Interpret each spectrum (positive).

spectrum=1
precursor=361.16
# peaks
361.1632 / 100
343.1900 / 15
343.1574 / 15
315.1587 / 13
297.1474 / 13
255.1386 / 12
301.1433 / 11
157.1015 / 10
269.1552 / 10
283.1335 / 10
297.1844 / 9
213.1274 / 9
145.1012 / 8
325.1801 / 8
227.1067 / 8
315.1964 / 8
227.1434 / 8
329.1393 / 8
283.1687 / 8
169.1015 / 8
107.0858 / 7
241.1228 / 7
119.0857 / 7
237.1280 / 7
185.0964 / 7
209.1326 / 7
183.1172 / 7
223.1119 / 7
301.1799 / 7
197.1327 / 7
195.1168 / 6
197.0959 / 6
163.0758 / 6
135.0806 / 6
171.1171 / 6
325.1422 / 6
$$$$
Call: Reads as calcium adduct ion (CaC15H31NO4S+). Estimated probability 0.52. Eluted at 7.7 min.

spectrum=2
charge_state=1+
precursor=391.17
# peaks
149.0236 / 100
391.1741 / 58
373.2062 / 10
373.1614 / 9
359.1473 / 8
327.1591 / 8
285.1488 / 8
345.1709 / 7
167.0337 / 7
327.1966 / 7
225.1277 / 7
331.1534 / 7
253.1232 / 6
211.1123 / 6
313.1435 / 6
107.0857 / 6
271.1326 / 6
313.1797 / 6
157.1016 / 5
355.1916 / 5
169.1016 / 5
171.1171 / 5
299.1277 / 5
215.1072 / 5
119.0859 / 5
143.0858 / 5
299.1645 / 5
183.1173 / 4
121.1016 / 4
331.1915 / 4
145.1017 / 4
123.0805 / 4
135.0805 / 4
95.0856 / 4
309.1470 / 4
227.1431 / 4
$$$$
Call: Fragments with one fitting formula: 171.1171 C13H15+, 169.1016 C13H13+, 107.0857 C8H11+. Eluted at 7.7 min.

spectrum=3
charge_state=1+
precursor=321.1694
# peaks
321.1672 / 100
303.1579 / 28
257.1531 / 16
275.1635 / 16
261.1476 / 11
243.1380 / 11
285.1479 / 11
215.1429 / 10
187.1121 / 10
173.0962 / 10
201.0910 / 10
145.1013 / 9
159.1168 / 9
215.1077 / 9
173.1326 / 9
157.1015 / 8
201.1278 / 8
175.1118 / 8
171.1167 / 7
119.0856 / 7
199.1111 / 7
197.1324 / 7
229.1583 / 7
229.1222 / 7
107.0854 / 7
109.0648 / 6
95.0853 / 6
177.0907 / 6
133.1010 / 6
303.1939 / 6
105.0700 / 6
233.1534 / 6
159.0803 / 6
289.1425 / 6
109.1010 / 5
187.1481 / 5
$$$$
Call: Fragments with one fitting formula: 173.1326 C13H17+, 171.1167 C13H15+, 159.1168 C12H15+, 133.1010 C10H13+, 119.0856 C9H11+, 109.1010 C8H13+, 109.0648 C7H9O+, 107.0854 C8H11+, 105.0700 C8H9+, 95.0853 C7H11+. Eluted at 7.7 min.

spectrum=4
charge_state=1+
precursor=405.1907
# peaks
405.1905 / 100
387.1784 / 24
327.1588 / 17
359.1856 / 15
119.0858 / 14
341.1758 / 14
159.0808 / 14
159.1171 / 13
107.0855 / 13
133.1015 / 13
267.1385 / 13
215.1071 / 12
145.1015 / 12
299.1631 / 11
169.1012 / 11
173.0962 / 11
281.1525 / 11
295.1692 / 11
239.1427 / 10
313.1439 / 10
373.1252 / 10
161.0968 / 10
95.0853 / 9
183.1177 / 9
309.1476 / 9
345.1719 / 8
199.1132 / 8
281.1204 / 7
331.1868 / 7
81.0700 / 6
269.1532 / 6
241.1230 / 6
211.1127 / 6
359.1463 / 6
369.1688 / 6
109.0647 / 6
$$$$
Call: Fragments with one fitting formula: 169.1012 C13H13+, 159.1171 C12H15+, 133.1015 C10H13+, 119.0858 C9H11+, 109.0647 C7H9O+, 107.0855 C8H11+, 95.0853 C7H11+, 81.0700 C6H9+. Eluted at 7.7 min.

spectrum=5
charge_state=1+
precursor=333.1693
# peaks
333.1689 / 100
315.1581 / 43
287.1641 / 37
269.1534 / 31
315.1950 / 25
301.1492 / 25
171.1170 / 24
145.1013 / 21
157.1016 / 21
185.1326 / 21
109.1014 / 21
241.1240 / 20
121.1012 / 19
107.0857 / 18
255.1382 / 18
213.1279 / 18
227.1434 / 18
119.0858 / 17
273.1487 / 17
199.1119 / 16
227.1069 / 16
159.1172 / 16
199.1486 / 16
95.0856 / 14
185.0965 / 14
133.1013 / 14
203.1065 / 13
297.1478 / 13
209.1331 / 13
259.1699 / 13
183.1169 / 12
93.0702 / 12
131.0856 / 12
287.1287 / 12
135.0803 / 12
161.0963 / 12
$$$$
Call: Fragments with one fitting formula: 171.1170 C13H15+, 159.1172 C12H15+, 135.0803 C9H11O+, 133.1013 C10H13+, 131.0856 C10H11+, 121.1012 C9H13+, 119.0858 C9H11+, 109.1014 C8H13+, 107.0857 C8H11+, 95.0856 C7H11+, 93.0702 C7H9+. Eluted at 7.7 min.

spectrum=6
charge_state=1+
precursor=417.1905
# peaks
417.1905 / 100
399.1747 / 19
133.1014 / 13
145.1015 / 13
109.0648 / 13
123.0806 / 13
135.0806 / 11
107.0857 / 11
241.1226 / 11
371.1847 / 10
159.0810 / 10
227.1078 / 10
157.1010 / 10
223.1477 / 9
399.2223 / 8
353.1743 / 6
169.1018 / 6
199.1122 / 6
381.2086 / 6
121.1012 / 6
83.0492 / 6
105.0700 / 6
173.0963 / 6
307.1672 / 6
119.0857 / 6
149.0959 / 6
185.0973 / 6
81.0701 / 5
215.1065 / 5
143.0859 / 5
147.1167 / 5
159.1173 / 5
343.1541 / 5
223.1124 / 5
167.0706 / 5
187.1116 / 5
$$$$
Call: Fragments with one fitting formula: 169.1018 C13H13+, 167.0706 C9H11O3+, 159.1173 C12H15+, 149.0959 C10H13O+, 147.1167 C11H15+, 143.0859 C11H11+, 135.0806 C9H11O+, 133.1014 C10H13+, 123.0806 C8H11O+, 121.1012 C9H13+, 119.0857 C9H11+, 109.0648 C7H9O+, 107.0857 C8H11+, 105.0700 C8H9+, 83.0492 C5H7O+, 81.0701 C6H9+. Eluted at 7.8 min.

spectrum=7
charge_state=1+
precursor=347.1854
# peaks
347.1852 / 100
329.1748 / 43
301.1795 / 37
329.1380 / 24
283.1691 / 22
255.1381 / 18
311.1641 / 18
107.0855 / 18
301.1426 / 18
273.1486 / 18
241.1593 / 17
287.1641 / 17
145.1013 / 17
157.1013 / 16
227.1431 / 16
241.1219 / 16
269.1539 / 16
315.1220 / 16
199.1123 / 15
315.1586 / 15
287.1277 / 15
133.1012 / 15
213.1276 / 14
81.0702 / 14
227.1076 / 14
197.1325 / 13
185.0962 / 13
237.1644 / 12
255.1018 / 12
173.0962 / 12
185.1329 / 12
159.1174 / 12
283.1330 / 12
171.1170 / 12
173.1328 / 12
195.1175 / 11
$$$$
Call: Fragments with one fitting formula: 173.1328 C13H17+, 171.1170 C13H15+, 159.1174 C12H15+, 133.1012 C10H13+, 107.0855 C8H11+, 81.0702 C6H9+. Eluted at 7.8 min.

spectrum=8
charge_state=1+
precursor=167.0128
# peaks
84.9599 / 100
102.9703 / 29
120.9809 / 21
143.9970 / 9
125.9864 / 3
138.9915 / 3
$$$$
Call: Likely inorganic or metal-containing ion. Estimated probability 0.80. Eluted at 7.8 min.

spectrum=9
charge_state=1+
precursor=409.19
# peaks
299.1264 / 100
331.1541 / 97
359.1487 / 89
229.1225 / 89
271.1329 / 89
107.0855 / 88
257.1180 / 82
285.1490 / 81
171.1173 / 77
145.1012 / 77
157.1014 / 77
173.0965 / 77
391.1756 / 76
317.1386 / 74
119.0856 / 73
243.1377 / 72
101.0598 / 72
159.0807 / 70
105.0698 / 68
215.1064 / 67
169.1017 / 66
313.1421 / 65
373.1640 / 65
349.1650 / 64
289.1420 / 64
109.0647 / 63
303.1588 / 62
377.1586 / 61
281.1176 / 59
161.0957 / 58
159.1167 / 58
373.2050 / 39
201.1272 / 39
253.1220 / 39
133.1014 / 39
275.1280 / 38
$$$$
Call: Reads as calcium adduct ion (CaC17H36NO5Cl+). Estimated probability 0.66. Eluted at 7.8 min.

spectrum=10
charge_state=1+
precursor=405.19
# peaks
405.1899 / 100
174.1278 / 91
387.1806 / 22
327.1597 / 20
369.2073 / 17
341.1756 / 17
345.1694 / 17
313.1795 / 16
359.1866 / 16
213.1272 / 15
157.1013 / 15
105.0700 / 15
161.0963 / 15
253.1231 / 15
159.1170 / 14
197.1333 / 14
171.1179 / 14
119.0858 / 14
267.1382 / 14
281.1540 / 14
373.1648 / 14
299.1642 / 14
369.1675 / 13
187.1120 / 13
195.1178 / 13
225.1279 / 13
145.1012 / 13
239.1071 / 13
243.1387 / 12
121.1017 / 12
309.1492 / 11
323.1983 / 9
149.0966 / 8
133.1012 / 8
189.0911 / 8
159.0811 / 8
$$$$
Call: Fragments with one fitting formula: 174.1278 C12H16N+, 159.1170 C12H15+, 149.0966 C10H13O+, 133.1012 C10H13+, 121.1017 C9H13+, 119.0858 C9H11+, 105.0700 C8H9+. Eluted at 7.8 min.

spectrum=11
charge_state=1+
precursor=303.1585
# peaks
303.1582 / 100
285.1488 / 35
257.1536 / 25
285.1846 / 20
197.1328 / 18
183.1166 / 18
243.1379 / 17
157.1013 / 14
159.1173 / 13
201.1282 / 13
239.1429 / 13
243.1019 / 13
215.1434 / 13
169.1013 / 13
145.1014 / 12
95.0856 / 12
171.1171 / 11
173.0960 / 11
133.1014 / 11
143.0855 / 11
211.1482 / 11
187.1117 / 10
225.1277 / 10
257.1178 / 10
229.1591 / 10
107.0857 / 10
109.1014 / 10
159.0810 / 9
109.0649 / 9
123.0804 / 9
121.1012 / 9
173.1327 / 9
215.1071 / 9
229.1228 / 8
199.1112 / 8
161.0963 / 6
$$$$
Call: Fragments with one fitting formula: 173.1327 C13H17+, 171.1171 C13H15+, 169.1013 C13H13+, 159.1173 C12H15+, 143.0855 C11H11+, 133.1014 C10H13+, 123.0804 C8H11O+, 121.1012 C9H13+, 109.1014 C8H13+, 109.0649 C7H9O+, 107.0857 C8H11+, 95.0856 C7H11+. Eluted at 7.9 min.

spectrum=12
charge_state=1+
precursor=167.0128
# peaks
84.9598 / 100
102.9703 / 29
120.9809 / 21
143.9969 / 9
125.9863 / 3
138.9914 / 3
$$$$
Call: Likely inorganic or metal-containing ion. Estimated probability 0.80. Eluted at 7.9 min.

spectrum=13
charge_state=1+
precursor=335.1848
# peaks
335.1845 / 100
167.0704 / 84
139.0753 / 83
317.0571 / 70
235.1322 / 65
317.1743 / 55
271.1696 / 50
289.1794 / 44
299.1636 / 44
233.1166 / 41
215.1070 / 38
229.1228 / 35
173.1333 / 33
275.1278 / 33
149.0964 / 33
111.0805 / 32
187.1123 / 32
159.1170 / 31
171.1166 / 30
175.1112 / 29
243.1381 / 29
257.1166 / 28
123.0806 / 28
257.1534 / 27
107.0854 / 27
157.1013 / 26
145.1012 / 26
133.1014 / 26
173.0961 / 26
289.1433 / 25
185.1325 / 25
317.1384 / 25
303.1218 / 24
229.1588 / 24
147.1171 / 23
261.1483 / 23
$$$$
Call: Fragments with one fitting formula: 173.1333 C13H17+, 171.1166 C13H15+, 159.1170 C12H15+, 149.0964 C10H13O+, 147.1171 C11H15+, 133.1014 C10H13+, 123.0806 C8H11O+, 111.0805 C7H11O+, 107.0854 C8H11+. Eluted at 7.9 min.

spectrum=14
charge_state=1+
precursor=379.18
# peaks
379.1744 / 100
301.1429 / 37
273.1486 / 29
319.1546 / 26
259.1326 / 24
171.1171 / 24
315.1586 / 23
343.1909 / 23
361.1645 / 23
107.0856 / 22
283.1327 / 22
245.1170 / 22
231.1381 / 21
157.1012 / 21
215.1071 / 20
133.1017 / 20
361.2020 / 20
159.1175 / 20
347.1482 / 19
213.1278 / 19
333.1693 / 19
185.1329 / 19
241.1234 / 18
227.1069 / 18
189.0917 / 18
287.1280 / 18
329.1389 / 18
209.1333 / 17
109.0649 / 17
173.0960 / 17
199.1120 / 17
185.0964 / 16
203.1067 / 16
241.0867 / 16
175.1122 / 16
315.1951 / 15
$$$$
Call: Reads as calcium adduct ion (CaC16H34NO4Cl+). Estimated probability 0.50. Eluted at 8.0 min.

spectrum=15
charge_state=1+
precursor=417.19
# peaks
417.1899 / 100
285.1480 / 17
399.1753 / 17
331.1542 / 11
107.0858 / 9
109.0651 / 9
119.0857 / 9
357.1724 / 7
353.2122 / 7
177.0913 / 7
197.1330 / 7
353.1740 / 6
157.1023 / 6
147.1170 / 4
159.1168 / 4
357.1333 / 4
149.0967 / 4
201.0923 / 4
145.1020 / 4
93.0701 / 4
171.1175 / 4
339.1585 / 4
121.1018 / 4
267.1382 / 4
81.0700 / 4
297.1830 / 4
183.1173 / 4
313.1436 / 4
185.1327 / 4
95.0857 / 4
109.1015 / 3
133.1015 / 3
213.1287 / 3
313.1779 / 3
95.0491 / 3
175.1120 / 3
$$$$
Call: Fragments with one fitting formula: 171.1175 C13H15+, 159.1168 C12H15+, 149.0967 C10H13O+, 147.1170 C11H15+, 133.1015 C10H13+, 121.1018 C9H13+, 119.0857 C9H11+, 109.1015 C8H13+, 109.0651 C7H9O+, 107.0858 C8H11+, 95.0857 C7H11+, 95.0491 C6H7O+, 93.0701 C7H9+, 81.0700 C6H9+. Eluted at 8.0 min.

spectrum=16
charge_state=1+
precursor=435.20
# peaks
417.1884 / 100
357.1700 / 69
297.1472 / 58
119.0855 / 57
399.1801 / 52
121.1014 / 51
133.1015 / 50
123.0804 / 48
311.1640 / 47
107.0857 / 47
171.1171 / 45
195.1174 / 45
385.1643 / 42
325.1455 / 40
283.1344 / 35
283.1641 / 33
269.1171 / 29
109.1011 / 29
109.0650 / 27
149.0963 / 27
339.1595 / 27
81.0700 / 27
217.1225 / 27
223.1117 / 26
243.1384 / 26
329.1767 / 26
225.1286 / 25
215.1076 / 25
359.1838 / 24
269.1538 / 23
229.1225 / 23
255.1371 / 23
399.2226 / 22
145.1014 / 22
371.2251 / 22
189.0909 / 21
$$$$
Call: Fragments with one fitting formula: 171.1171 C13H15+, 149.0963 C10H13O+, 133.1015 C10H13+, 123.0804 C8H11O+, 121.1014 C9H13+, 119.0855 C9H11+, 109.1011 C8H13+, 109.0650 C7H9O+, 107.0857 C8H11+, 81.0700 C6H9+. Eluted at 8.0 min.

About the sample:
Source given for the study: environmental samples
MS platform: Q Exactive
Method: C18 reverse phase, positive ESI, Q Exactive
Material: seawater dissolved organic matter
Extract: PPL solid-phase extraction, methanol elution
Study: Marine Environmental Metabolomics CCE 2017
